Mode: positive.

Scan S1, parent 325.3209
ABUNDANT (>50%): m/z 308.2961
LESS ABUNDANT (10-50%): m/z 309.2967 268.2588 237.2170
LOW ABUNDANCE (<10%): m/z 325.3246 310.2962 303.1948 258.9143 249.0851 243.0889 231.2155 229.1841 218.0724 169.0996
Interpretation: Composition C20H41N2O+; not identified further. RT = 6.1 min

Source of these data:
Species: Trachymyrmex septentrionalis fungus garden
Mass spectrometer: maXis
Run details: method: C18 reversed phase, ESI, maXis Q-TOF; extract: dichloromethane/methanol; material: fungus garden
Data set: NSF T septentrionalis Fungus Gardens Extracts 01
